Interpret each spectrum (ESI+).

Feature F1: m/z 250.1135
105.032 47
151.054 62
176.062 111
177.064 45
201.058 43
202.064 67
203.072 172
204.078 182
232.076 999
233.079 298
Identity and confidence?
Probably not a sample metabolite as such: calcium adduct ion, CaC12H20NO2+. Estimated probability 0.71. Retention 440 s.

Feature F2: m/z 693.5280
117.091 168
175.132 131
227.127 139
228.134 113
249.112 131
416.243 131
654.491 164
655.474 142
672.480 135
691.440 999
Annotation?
Ion formula probably C39H74NaO8+. Another ion of the same compound would help confirm this. Retention 494 s.

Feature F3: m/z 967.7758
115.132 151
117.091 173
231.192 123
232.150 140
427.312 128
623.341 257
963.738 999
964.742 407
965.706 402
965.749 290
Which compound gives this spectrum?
Ion formula probably C62H104NaO6+. Another ion of the same compound would help confirm this. Retention 489 s.

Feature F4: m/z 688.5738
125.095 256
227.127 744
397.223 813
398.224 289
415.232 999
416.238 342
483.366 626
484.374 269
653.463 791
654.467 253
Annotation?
Ion C39H78NO8+, likely [M+NH4]+ of C39H74O8; structure open. Much of the strong signal is not assigned to this ion. Retention 495 s.

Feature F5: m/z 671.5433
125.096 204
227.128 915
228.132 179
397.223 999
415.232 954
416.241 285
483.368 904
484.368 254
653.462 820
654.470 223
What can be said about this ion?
Ion formula probably C39H75O8+. Another ion of the same compound would help confirm this. Retention 495 s.

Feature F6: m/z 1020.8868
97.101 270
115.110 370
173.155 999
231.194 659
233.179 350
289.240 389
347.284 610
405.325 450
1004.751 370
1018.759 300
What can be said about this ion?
Ion formula probably C66H118NO6+. A better scan would help confirm this. Estimated probability 0.72. Retention 496 s.

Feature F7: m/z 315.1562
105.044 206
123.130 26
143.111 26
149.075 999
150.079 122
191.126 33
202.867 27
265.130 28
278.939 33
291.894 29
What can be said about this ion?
Ion formula probably C19H23O4+. A better scan would help confirm this. Much of the strong signal is not assigned to this ion. Retention 601 s.

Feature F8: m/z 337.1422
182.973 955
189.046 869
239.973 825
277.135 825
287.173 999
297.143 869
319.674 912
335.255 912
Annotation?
Ion formula probably C19H22NaO4+. Another ion of the same compound would help confirm this. Retention 410 s.

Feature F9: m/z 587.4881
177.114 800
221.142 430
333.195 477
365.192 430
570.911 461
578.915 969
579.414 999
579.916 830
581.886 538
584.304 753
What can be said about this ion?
Ion formula probably C34H67O7+. A better scan would help confirm this. Retention 424 s.

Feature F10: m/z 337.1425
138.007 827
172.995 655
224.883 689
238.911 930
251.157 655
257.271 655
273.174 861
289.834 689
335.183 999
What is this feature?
Ion formula probably C19H22NaO4+. Another ion of the same compound would help confirm this. Retention 521 s.

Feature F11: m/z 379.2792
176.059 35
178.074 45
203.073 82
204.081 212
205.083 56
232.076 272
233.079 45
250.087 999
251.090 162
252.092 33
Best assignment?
Ion formula probably C21H40NaO4+. Another ion of the same compound would help confirm this. Much of the strong signal is not assigned to this ion. Retention 440 s.

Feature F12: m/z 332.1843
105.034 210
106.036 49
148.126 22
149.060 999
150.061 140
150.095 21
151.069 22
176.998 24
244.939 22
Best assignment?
Ion formula probably C19H26NO4+. A better scan would help confirm this. Estimated probability 0.70. Retention 587 s.

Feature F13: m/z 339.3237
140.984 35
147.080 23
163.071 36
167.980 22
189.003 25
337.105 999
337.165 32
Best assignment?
Ion formula probably C22H43O2+. A better scan would help confirm this. Retention 465 s.

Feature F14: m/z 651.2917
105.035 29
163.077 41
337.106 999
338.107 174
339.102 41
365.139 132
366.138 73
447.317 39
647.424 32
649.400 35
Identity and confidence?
Ion formula probably C38H44NaO8+. Another ion of the same compound would help confirm this. Estimated probability 0.69. Retention 417 s.

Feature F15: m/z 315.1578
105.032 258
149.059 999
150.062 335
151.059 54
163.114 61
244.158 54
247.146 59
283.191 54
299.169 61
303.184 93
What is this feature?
Ion formula probably C19H23O4+. Another ion of the same compound would help confirm this. Estimated probability 0.57. Retention 419 s.

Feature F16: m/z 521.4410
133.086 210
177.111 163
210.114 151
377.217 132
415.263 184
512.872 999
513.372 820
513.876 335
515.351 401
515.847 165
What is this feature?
Ion formula probably C29H61O7+. Retention 427 s.

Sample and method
Species: Homo sapiens
Instrument: maXis
Material: skin swab
Dataset: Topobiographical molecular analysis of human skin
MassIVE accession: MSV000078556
